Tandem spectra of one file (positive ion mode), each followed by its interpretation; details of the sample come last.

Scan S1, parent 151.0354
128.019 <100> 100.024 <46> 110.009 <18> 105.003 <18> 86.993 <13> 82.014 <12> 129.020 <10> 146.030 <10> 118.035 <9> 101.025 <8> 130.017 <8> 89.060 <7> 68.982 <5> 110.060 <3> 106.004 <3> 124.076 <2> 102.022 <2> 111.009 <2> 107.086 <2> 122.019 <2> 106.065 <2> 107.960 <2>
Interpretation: Likely magnesium adduct ion: MgC5H7N2O2+. Retention time: 118 s.

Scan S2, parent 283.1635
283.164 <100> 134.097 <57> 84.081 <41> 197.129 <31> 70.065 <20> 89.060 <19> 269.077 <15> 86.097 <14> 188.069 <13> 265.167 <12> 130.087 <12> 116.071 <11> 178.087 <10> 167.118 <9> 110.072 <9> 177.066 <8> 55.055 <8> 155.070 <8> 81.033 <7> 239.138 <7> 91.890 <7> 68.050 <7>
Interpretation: Likely formula C12H24N2O4 ([M+Na]+, ion C12H24N2NaO4+). Likely class: Carboxylic acids and derivatives. Another ion of the same compound would help confirm this. Retention time: 124 s.
Peak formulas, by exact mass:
  55.055 = C4H7+
  68.050 = C4H6N+
  70.065 = C4H8N+
  81.033 = C5H5O+
  84.081 = C5H10N+
  86.097 = C5H12N+
  89.060 = C4H9O2+
  116.071 = C5H10NO2+
  130.087 = C6H12NO2+
  134.097 = C9H12N+
  155.070 = C8H11O3+
  167.118 = C9H15N2O+
  178.087 = C10H12NO2+
  197.129 = C10H17N2O2+
  283.164 = C12H24N2NaO4+ precursor

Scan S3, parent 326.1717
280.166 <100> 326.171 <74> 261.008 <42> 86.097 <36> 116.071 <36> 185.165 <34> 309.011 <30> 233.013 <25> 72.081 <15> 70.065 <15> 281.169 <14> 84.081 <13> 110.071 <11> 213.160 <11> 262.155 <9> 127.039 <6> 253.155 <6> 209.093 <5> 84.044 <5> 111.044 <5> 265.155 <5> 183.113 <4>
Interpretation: Likely formula C15H23N3O5 ([M+H]+, ion C15H24N3O5+). Retention time: 116 s.
Peak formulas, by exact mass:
  70.065 = C4H8N+
  72.081 = C4H10N+
  84.044 = C4H6NO+
  84.081 = C5H10N+
  86.097 = C5H12N+
  110.071 = C5H8N3+
  111.044 = C6H7O2+
  116.071 = C5H10NO2+
  127.039 = C6H7O3+
  183.113 = C9H15N2O2+
  185.165 = C10H21N2O+
  209.093 = C10H13N2O3+
  213.160 = C11H21N2O2+
  253.155 = C13H21N2O3+
  262.155 = C14H20N3O2+
  265.155 = C14H21N2O3+
  280.166 = C14H22N3O3+
  326.171 = C15H24N3O5+ precursor

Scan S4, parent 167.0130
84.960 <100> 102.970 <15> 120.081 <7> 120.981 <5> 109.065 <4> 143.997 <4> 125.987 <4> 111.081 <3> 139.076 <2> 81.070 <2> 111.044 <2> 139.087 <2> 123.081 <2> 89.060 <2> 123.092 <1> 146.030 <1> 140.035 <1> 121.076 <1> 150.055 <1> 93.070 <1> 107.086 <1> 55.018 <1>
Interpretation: Likely calcium adduct ion: CaC5H7N2O2+. Retention time: 124 s.

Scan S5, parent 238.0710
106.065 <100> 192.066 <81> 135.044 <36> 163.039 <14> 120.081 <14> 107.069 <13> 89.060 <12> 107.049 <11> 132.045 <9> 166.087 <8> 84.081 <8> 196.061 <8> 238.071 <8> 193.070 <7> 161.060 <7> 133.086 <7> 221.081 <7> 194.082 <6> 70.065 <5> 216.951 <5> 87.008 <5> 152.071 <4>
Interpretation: Tentatively 3-[[carboxy(phenyl)methyl]amino]-3-oxopropanoic acid, O=C(O)CC(=O)NC(C(=O)O)c1ccccc1 (C11H11NO5, [M+H]+). Likely class: Carboxylic acids and derivatives. Retention time: 115 s.
Peak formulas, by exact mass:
  70.065 = C4H8N+
  87.008 = C3H3O3+
  106.065 = C7H8N+
  107.049 = C7H7O+
  120.081 = C8H10N+
  132.045 = C8H6NO+
  135.044 = C8H7O2+
  152.071 = C8H10NO2+
  161.060 = C10H9O2+
  163.039 = C9H7O3+
  166.087 = C9H12NO2+
  192.066 = C10H10NO3+
  194.082 = C10H12NO3+
  196.061 = C9H10NO4+
  238.071 = C11H12NO5+ precursor
Chance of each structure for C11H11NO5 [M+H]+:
  3-[[carboxy(phenyl)methyl]amino]-3-oxopropanoic acid, O=C(O)CC(=O)NC(C(=O)O)c1ccccc1: 69%
  not listed: 31%

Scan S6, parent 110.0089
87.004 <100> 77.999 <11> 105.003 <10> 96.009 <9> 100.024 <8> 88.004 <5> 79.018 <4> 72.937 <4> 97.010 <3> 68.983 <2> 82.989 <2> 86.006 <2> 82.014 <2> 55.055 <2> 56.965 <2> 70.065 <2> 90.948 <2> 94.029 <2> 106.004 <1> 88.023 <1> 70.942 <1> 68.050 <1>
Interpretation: Likely magnesium adduct ion: MgC3H4NO2+. Retention time: 114 s.

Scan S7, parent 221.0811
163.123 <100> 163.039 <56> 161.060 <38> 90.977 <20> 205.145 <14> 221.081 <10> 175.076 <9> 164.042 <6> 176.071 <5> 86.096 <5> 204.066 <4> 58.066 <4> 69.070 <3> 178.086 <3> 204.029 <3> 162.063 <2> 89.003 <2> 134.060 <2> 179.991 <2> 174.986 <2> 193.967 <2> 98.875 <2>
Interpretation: Ion formula C12H13O4+; adduct and structure open. Much of the strong signal is not assigned to this ion. Retention time: 114 s.

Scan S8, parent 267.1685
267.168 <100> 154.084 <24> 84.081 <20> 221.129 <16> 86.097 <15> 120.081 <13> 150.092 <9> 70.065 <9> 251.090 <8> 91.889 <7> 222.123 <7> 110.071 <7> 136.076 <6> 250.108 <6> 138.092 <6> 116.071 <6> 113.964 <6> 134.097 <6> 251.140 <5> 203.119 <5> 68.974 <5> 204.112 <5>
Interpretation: [M+Na]+ of C12H24N2O3; a weak lead is Leucylleucine, CC(C)CC(N)C(=O)NC(CC(C)C)C(=O)O or something close to it. Likely class: Carboxylic acids and derivatives. This scan alone may not settle the call. Retention time: 126 s.
Peak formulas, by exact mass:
  70.065 = C4H8N+
  84.081 = C5H10N+
  86.097 = C5H12N+
  116.071 = C5H10NO2+
  120.081 = C8H10N+
  134.097 = C9H12N+
  136.076 = C8H10NO+
  138.092 = C8H12NO+
  150.092 = C9H12NO+
  154.084 = C6H13NNaO2+
  267.168 = C12H24N2NaO3+ precursor
Chance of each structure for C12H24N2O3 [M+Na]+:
  Isoleucylisoleucine, CCC(C)C(N)C(=O)NC(C(=O)O)C(C)CC: 5%
  H-Ile-Leu-OH, CCC(C)C(N)C(=O)NC(CC(C)C)C(=O)O: 3%
  Leucylleucine, CC(C)CC(N)C(=O)NC(CC(C)C)C(=O)O: 3%
  not listed: 89%

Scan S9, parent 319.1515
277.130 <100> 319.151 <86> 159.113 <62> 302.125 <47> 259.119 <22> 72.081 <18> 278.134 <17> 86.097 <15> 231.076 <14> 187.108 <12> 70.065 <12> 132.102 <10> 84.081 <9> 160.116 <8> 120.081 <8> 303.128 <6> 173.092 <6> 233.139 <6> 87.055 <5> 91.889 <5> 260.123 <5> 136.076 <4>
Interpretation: Best ion formula, uncertain: C14H19N6O3+. This scan alone may not settle the call. Retention time: 122 s.
Peak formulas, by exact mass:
  70.065 = C4H8N+
  72.081 = C4H10N+
  84.081 = C5H10N+
  86.097 = C5H12N+
  87.055 = C3H7N2O+
  120.081 = C8H10N+
  132.102 = C6H14NO2+
  136.076 = C8H10NO+
  159.113 = C7H15N2O2+
  173.092 = C7H13N2O3+
  187.108 = C8H15N2O3+
  231.076 = C12H11N2O3+
  233.139 = C12H17N4O+
  259.119 = C13H15N4O2+
  277.130 = C13H17N4O3+
  302.125 = C14H16N5O3+
  319.151 = C14H19N6O3+ precursor

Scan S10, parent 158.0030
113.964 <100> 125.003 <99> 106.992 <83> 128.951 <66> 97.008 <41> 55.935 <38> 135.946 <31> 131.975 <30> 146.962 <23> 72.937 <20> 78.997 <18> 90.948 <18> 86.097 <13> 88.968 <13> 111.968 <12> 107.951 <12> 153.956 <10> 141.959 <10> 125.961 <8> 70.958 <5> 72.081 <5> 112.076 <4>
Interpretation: Reads as inorganic or metal-containing ion. This scan alone may not settle the call. Retention time: 114 s.

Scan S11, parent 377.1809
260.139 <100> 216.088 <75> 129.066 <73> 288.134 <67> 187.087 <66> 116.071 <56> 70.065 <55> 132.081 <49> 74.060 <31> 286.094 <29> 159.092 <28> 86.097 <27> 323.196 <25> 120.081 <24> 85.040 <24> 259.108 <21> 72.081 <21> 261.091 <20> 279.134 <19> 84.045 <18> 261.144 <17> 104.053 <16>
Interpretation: [M+H]+ of C18H24N4O5; a weak lead is CC(NC(=O)C(Cc1c[nH]c2ccccc12)NC(=O)C(N)C(C)O)C(=O)O or something close to it. Retention time: 120 s.
Peak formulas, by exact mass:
  70.065 = C4H8N+
  72.081 = C4H10N+
  74.060 = C3H8NO+
  84.045 = C4H6NO+
  85.040 = C3H5N2O+
  86.097 = C5H12N+
  116.071 = C5H10NO2+
  120.081 = C8H10N+
  129.066 = C5H9N2O2+
  132.081 = C9H10N+
  159.092 = C10H11N2+
  187.087 = C11H11N2O+
  259.108 = C14H15N2O3+
  260.139 = C14H18N3O2+
  279.134 = C14H19N2O4+
  288.134 = C15H18N3O3+
Chance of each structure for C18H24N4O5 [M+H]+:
  CC(NC(=O)C(Cc1c[nH]c2ccccc12)NC(=O)C(N)C(C)O)C(=O)O: 33%
  not listed: 67%

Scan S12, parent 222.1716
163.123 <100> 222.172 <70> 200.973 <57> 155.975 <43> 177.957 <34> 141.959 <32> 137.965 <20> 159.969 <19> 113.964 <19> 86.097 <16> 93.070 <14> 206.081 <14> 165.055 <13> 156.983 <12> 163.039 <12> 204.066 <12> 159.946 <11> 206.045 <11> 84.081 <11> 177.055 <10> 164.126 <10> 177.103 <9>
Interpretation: Ion formula C11H20N5+; adduct and structure open. This scan alone may not settle the call. Much of the strong signal is not assigned to this ion. Retention time: 116 s.

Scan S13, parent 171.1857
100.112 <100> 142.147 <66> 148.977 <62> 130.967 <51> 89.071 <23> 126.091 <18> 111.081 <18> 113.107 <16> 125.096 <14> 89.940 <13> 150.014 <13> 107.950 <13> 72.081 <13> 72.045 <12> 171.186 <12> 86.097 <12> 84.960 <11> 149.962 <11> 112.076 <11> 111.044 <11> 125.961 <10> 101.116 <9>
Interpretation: Likely formula C10H22N2 ([M+H]+, ion C10H23N2+). Much of the strong signal is not assigned to this ion. Retention time: 110 s.

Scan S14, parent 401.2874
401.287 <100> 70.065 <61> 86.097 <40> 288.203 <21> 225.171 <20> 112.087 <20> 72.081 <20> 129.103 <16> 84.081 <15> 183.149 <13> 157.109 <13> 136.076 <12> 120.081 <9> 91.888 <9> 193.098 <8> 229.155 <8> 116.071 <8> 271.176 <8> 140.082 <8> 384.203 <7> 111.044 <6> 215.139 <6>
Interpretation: Likely formula C18H36N6O4 ([M+H]+, ion C18H37N6O4+). Likely class: Polypeptides. Retention time: 123 s.
Peak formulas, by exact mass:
  70.065 = C4H8N+
  72.081 = C4H10N+
  84.081 = C5H10N+
  86.097 = C5H12N+
  111.044 = C6H7O2+
  112.087 = C5H10N3+
  116.071 = C5H10NO2+
  120.081 = C8H10N+
  129.103 = C6H13N2O+
  136.076 = C8H10NO+
  140.082 = C6H10N3O+
  157.109 = C6H13N4O+
  183.149 = C10H19N2O+
  193.098 = C10H13N2O2+
  215.139 = C10H19N2O3+
  225.171 = C11H21N4O+
  229.155 = C11H21N2O3+
  271.176 = C12H23N4O3+
  288.203 = C12H26N5O3+
  401.287 = C18H37N6O4+ precursor
Chance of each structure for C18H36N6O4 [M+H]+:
  Arg-Ile-Ile, CCC(C)C(NC(=O)C(NC(=O)C(N)CCCN=C(N)N)C(C)CC)C(=O)O: 8%
  Arg-Ile-Leu, CCC(C)C(NC(=O)C(N)CCCN=C(N)N)C(=O)NC(CC(C)C)C(=O)O: 4%
  Arg-Leu-Ile, CCC(C)C(NC(=O)C(CC(C)C)NC(=O)C(N)CCCN=C(N)N)C(=O)O: 4%
  not listed: 84%

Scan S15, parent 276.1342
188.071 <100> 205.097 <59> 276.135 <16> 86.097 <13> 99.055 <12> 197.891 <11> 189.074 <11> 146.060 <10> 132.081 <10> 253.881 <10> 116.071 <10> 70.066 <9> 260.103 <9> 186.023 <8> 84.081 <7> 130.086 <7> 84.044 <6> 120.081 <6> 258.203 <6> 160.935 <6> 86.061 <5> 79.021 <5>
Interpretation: Likely Alanyl-tryptophan, CC(N)C(=O)NC(Cc1c[nH]c2ccccc12)C(=O)O or a close isomer (C14H17N3O3, [M+H]+). Likely class: Carboxylic acids and derivatives. Retention time: 111 s.
Peak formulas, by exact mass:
  70.066 = C4H8N+
  84.044 = C4H6NO+
  84.081 = C5H10N+
  86.061 = C4H8NO+
  86.097 = C5H12N+
  99.055 = C4H7N2O+
  116.071 = C5H10NO2+
  120.081 = C8H10N+
  130.086 = C6H12NO2+
  132.081 = C9H10N+
  146.060 = C9H8NO+
  188.071 = C11H10NO2+
  205.097 = C11H13N2O2+
  260.103 = C13H14N3O3+
  276.135 = C14H18N3O3+ precursor
Chance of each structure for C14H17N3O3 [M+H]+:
  Alanyl-tryptophan, CC(N)C(=O)NC(Cc1c[nH]c2ccccc12)C(=O)O: 70%
  not listed: 30%

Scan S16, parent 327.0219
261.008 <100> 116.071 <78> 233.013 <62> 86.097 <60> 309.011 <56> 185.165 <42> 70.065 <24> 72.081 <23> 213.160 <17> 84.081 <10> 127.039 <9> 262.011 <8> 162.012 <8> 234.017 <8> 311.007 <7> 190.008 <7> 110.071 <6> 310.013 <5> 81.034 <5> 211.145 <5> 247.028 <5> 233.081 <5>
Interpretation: [M+H]+ of C11H10N4O4S2, probably Hirudonucleodisulfide b, CSc1c(C(O)CO)sc2nc3[nH]c(=O)[nH]c(=O)c3nc12. Retention time: 113 s.

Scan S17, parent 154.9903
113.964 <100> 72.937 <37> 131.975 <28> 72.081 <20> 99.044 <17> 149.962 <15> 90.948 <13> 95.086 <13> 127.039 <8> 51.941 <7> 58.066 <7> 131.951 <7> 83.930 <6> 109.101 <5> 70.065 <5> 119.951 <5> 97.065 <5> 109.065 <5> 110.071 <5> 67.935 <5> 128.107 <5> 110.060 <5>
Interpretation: Reads as inorganic or metal-containing ion. Retention time: 122 s.

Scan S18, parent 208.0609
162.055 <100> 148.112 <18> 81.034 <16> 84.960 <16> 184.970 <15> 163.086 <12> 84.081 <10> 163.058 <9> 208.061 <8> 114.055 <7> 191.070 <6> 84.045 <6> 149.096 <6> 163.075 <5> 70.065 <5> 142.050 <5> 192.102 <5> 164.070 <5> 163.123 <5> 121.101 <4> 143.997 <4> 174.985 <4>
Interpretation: Ion formula C10H10NO4+; adduct and structure open. This scan alone may not settle the call. Retention time: 126 s.
Peak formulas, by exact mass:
  81.034 = C5H5O+
  84.045 = C4H6NO+
  142.050 = C6H8NO3+
  162.055 = C9H8NO2+
  164.070 = C9H10NO2+
  208.061 = C10H10NO4+ precursor

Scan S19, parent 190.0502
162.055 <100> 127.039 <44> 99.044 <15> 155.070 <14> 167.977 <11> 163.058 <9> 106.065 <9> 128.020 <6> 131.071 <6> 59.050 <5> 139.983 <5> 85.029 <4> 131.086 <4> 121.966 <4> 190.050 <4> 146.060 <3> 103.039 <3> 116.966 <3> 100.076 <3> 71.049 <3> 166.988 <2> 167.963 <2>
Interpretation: Best ion formula, uncertain: C10H8NO3+. Retention time: 117 s.
Peak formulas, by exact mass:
  106.065 = C7H8N+
  162.055 = C9H8NO2+
  190.050 = C10H8NO3+ precursor
Chance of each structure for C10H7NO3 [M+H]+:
  Kynurenic acid, O=C(O)c1cc(=O)c2ccccc2[nH]1: 36%
  not listed: 64%

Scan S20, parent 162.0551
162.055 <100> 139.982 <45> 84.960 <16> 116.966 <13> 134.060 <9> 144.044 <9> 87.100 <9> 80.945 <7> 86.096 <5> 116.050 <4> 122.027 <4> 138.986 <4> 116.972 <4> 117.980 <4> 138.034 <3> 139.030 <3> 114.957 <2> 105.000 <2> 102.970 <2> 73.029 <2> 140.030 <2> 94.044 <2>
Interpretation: Likely magnesium adduct ion: MgC3H12N3OS+. Retention time: 115 s.

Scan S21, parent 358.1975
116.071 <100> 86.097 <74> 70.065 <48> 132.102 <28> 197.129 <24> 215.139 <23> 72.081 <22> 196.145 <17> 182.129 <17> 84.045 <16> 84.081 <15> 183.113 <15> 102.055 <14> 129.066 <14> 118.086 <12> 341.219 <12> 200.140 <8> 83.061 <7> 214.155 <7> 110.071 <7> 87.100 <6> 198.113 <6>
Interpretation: [M+H]+ of C16H27N3O6; a weak lead is Glu-Ile-Pro, CCC(C)C(NC(=O)C(N)CCC(=O)O)C(=O)N1CCCC1C(=O)O or something close to it. Likely class: Carboxylic acids and derivatives. Retention time: 110 s.
Peak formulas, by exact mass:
  70.065 = C4H8N+
  72.081 = C4H10N+
  83.061 = C4H7N2+
  84.045 = C4H6NO+
  84.081 = C5H10N+
  86.097 = C5H12N+
  102.055 = C4H8NO2+
  110.071 = C5H8N3+
  116.071 = C5H10NO2+
  118.086 = C5H12NO2+
  129.066 = C5H9N2O2+
  132.102 = C6H14NO2+
  182.129 = C9H16N3O+
  183.113 = C9H15N2O2+
  196.145 = C10H18N3O+
  197.129 = C10H17N2O2+
  198.113 = C10H16NO3+
  200.140 = C9H18N3O2+
  214.155 = C10H20N3O2+
  215.139 = C10H19N2O3+
Chance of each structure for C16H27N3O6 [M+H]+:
  Glu-Ile-Pro, CCC(C)C(NC(=O)C(N)CCC(=O)O)C(=O)N1CCCC1C(=O)O: 23%
  Glu-Leu-Pro, CC(C)CC(NC(=O)C(N)CCC(=O)O)C(=O)N1CCCC1C(=O)O: 11%
  not listed: 66%

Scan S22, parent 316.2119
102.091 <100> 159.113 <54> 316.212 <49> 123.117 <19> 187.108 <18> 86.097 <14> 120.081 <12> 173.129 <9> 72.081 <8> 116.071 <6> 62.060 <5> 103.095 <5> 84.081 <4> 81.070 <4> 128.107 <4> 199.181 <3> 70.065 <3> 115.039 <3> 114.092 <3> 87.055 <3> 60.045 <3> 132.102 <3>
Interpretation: Likely formula C16H29NO5 ([M+H]+, ion C16H30NO5+). This scan alone may not settle the call. Retention time: 124 s.
Peak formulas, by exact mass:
  62.060 = C2H8NO+
  72.081 = C4H10N+
  84.081 = C5H10N+
  86.097 = C5H12N+
  102.091 = C5H12NO+
  116.071 = C5H10NO2+
  120.081 = C8H10N+
  123.117 = C9H15+
  316.212 = C16H30NO5+ precursor
Chance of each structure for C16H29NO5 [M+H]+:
  COC(=O)CCC(=O)OCCN1C(C)(C)CC(O)CC1(C)C: 9%
  CC1(C)CC(OC(=O)CCCC(=O)O)CC(C)(C)N1CCO (in silico): 3%
  not listed: 88%
